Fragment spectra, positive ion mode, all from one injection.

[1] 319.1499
(127.0742;8.2) / (131.0025;10.8) / (132.0445;8.8) = C8H6NO+ / (147.0474;20.2) / (171.0981;15.2) / (231.0772;36.8) = C12H11N2O3+ (loss of C2H8N4) / (233.1381;17.2) / (259.1174;16.5) / (261.1297;13.4) / (277.1296;100.0) = C13H17N4O3+ (loss of CH2N2) / (278.1326;15.4) / (284.1143;28.7) = C14H14N5O2+ (loss of H2O + NH3) / (285.1186;8.3) / (302.1236;29.0)
Which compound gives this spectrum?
Ion formula probably C14H19N6O3+. Confidence 0.77. Retention 2.2 min.

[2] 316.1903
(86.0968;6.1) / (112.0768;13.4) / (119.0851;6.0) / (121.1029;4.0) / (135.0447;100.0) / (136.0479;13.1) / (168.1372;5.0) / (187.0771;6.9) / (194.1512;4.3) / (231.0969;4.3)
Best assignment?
Ranked ion formulas (unconfirmed): C19H26NO3+ 0.69. If right, neutral C19H25NO3, [M+H]+. Assuming C19H26NO3+: fragments: 135.0447 C8H7O2+, 119.0851 C9H11+, 86.0968 C5H12N+. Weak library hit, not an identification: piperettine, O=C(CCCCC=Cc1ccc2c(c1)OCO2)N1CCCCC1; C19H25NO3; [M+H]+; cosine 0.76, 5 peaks. Retention 4.5 min.

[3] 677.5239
(252.2727;10.9) / (270.2805;8.6) / (308.2927;7.5) / (326.3026;8.2) / (357.2808;11.0) / (494.4944;26.4) = C32H64NO2+ / (495.4976;8.7) / (512.4963;10.2) / (536.5051;100.0) = C34H66NO3+ / (537.5097;35.3) / (538.5184;63.8) = C34H68NO3+ / (539.5214;15.7) / (639.4523;8.7) / (675.5220;10.1)
Best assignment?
A weak lead: PE-Cer 34:1;O3, C36H73N2O7P, [M+H]+. Confidence 0.58. Retention 8.0 min.

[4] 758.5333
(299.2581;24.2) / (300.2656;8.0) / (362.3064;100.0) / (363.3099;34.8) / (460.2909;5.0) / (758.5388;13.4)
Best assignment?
Ranked ion formulas (unconfirmed): C41H77NO9P+ 0.87; C43H72N3O8+ 0.12. If right, neutral C41H76NO9P, [M+H]+. Assuming C41H77NO9P+: assigned ions: 362.3064 C23H40NO2+, 299.2581 C18H35O3+. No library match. Retention 7.6 min.

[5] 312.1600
(103.0539;6.6) = C8H7+ / (112.0756;11.2) = C6H10NO+ / (131.0478;13.2) / (141.0699;53.3) = C11H9+ / (142.0737;5.6) / (161.0573;7.9) / (169.0649;100.0) = C12H9O+ / (170.0689;14.3) / (197.0599;22.1) = C13H9O2+ / (199.0748;22.4) = C13H11O2+ / (225.0459;5.7) / (227.0723;29.0)
Annotation?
Likely Piperettine, O=C(C=CC=CC=Cc1ccc2c(c1)OCO2)N1CCCCC1 (C19H21NO3, [M+H]+). Confidence 0.70. Retention 4.4 min.
Ranked candidates for C19H21NO3 [M+H]+: Piperettine, O=C(C=CC=CC=Cc1ccc2c(c1)OCO2)N1CCCCC1 (70%) | something else (30%)

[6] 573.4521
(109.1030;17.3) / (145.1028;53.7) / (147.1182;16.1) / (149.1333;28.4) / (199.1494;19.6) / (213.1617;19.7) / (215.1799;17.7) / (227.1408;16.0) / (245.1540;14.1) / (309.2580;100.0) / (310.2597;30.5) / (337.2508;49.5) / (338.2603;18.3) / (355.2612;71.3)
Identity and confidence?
The ion is C36H61O5+. Retention 8.5 min.
